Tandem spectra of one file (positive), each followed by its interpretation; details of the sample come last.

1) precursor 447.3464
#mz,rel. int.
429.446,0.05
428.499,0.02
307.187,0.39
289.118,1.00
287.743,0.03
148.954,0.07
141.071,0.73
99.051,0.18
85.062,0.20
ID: Ion formula probably C28H47O4+. This scan alone may not settle the call. Some main peaks are unassigned, so the spectrum may be mixed. RT = 53.0 min

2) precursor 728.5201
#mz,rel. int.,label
728.519,0.03,C38H76NNaO8P+ (precursor)
669.441,0.09,
587.503,0.04,
545.454,0.41,
544.501,0.05,
523.472,0.53,C33H63O4+
441.238,0.05,C21H39NaO6P+
413.205,0.03,
239.237,0.03,
211.206,0.03,
184.073,0.32,
146.982,1.00,C2H5NaO4P+
123.117,0.02,
109.101,0.03,
95.085,0.03,
ID: Ion C38H76NNaO8P+, likely [M+Na]+ of C38H76NO8P; structure open. Class: Glycerophospholipids. Estimated probability 0.89. RT = 53.1 min

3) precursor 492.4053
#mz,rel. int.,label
464.129,0.14,
437.189,0.35,
410.448,0.14,
352.358,0.45,C23H46NO+
295.354,0.15,
295.264,0.15,C19H35O2+
270.242,0.47,C16H32NO2+
264.268,0.44,C18H34N+
236.238,0.51,C16H30N+
224.201,0.19,C14H26NO+
187.940,0.17,
149.023,0.47,C8H5O3+
138.091,1.00,C8H12NO+
137.132,0.20,C10H17+
109.101,0.29,C8H13+
95.085,0.19,C7H11+
ID: Ion formula probably C30H54NO4+. This scan alone may not settle the call. Estimated probability 0.81. RT = 52.9 min

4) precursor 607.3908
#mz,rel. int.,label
607.392,0.02,C38H56O4P+ (precursor)
551.329,0.27,C34H48O4P+ (loss of C4H8)
495.266,1.00,C30H40O4P+
439.203,0.23,C26H32O4P+
383.141,0.02,
ID: Ion C38H56O4P+, likely [M+H]+ of C38H55O4P; structure open. Class: Organic phosphoric acids and derivatives. Estimated probability 0.88. RT = 55.1 min.
Ranked candidates for C38H55O4P [M+H]+: CC(C)(C)c1ccc(OP(=O)(Oc2ccc(C(C)(C)C)cc2C(C)(C)C)Oc2ccc(C(C)(C)C)cc2C(C)(C)C)cc1 (in silico) (0.16); (2-tert-butylphenyl) bis(2,4-ditert-butylphenyl) phosphate, CC(C)(C)c1ccc(OP(=O)(Oc2ccccc2C(C)(C)C)Oc2ccc(C(C)(C)C)cc2C(C)(C)C)c(C(C)(C)C)c1 (0.04); other (0.80)

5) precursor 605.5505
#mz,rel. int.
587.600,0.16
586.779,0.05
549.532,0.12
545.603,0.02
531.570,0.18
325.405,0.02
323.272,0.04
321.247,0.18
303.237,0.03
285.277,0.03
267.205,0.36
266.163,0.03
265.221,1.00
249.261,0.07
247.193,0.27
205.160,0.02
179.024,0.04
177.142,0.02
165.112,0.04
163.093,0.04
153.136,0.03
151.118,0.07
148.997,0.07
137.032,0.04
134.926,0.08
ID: The ion is C39H73O4+. This scan alone may not settle the call. RT = 54.3 min

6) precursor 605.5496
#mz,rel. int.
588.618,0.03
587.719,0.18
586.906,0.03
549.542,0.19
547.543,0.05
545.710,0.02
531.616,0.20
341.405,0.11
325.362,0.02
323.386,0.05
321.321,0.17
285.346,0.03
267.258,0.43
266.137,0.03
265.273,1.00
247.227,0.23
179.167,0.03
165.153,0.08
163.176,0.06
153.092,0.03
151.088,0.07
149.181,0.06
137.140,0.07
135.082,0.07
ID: Ion formula probably C39H73O4+. RT = 53.3 min

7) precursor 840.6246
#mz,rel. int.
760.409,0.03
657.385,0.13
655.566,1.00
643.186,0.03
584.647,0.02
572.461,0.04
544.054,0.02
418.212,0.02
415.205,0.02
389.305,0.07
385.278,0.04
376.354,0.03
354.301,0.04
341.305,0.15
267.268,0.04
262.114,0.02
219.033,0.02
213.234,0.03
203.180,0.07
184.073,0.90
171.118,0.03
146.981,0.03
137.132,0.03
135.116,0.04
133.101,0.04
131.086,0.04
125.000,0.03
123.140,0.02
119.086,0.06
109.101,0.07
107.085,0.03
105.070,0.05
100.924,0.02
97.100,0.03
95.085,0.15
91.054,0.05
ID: Fragments with one fitting formula: 119.086 C9H11+, 109.101 C8H13+, 105.070 C8H9+, 95.085 C7H11+, 91.054 C7H7+. Formula: undetermined. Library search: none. RT = 54.5 min

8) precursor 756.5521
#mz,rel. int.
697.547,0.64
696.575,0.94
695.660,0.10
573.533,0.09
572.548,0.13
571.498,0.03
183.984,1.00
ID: Ion formula probably C42H79NO8P+. This scan alone may not settle the call. RT = 54.0 min

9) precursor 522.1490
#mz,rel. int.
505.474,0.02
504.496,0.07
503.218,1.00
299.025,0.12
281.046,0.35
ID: Reads as siloxane background ion. This scan alone may not settle the call. Estimated probability 0.93. RT = 53.9 min

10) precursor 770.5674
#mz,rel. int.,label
727.607,0.08,
725.494,0.03,
711.497,0.33,C40H72O8P+ (loss of C3H9N)
647.641,0.02,
629.619,0.34,
628.616,0.07,
627.600,0.12,
183.995,1.00,
ID: Ion formula probably C43H81NO8P+. RT = 54.5 min

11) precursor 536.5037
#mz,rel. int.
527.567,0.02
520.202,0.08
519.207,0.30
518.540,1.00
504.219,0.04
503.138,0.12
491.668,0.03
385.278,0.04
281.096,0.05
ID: Reads as siloxane background ion. This scan alone may not settle the call. Estimated probability 0.93. RT = 53.1 min

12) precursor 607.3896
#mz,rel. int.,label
551.328,0.32,C34H48O4P+ (loss of C4H8)
495.266,0.84,C30H40O4P+
439.203,0.10,C26H32O4P+
268.272,0.08,
267.269,0.08,C18H35O+
266.256,0.28,
265.253,0.28,C18H33O+
248.245,0.11,
247.242,0.11,C18H31+
165.164,0.05,C12H21+
163.148,0.07,C12H19+
153.127,0.06,C10H17O+
152.151,0.05,
151.148,0.08,C11H19+
150.136,0.08,
149.132,0.19,C11H17+
138.136,0.05,
137.132,0.12,C10H17+
136.120,0.14,
135.117,0.40,C10H15+
125.133,0.04,C9H17+
124.120,0.12,
123.117,0.33,C9H15+
122.104,0.11,
121.101,0.37,C9H13+
112.120,0.09,
111.117,0.30,C8H15+
110.104,0.23,
109.101,0.69,C8H13+
108.088,0.04,
107.085,0.13,C8H11+
98.104,0.15,
97.101,0.49,C7H13+
96.089,0.25,
95.085,1.00,C7H11+
93.069,0.14,C7H9+
ID: Ion C38H56O4P+, likely [M+H]+ of C38H55O4P; structure open. This scan alone may not settle the call. Estimated probability 0.80. RT = 53.9 min.
Ranked candidates for C38H55O4P [M+H]+: CC(C)(C)c1ccc(OP(=O)(Oc2ccc(C(C)(C)C)cc2C(C)(C)C)Oc2ccc(C(C)(C)C)cc2C(C)(C)C)cc1 (in silico) (0.11); (2-tert-butylphenyl) bis(2,4-ditert-butylphenyl) phosphate, CC(C)(C)c1ccc(OP(=O)(Oc2ccccc2C(C)(C)C)Oc2ccc(C(C)(C)C)cc2C(C)(C)C)c(C(C)(C)C)c1 (0.03); other (0.86)

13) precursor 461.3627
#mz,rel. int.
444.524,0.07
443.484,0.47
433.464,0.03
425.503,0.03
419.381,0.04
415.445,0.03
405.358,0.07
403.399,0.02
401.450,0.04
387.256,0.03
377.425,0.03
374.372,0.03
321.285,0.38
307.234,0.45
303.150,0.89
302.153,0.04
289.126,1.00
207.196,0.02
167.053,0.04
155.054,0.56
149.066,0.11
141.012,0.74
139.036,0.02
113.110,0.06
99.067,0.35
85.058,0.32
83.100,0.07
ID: The ion is C29H49O4+. This scan alone may not settle the call. Some main peaks are unassigned, so the spectrum may be mixed. RT = 53.5 min

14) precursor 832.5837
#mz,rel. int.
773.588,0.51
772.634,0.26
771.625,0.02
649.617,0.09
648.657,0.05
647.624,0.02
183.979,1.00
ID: Ion C48H83NO8P+, likely [M+H]+ of C48H82NO8P; structure open. This scan alone may not settle the call. Estimated probability 0.71. RT = 54.6 min

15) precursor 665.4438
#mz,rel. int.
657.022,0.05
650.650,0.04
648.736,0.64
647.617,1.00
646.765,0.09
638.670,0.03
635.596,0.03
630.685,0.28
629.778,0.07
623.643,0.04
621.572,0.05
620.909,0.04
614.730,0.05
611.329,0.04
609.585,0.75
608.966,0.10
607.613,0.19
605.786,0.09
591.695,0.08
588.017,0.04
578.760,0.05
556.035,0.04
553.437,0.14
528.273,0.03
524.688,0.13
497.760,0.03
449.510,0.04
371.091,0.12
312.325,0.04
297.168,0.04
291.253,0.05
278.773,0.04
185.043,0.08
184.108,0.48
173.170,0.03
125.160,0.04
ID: Ion C39H58FN4O4+, likely [M+H]+ of C39H57FN4O4; structure open. Some main peaks are unassigned, so the spectrum may be mixed. RT = 54.1 min

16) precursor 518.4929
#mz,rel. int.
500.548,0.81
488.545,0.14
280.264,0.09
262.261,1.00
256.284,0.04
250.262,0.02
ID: The ion is C34H64NO2+. This scan alone may not settle the call. Some main peaks are unassigned, so the spectrum may be mixed. RT = 53.0 min

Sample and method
Organism: Homo sapiens
Acquired on: LTQ Orbitrap Velos
Method: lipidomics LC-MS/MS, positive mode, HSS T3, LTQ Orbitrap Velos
Treatment: mock infection (no virus)
Material: primary lung fibroblasts
Time: 0 h
Data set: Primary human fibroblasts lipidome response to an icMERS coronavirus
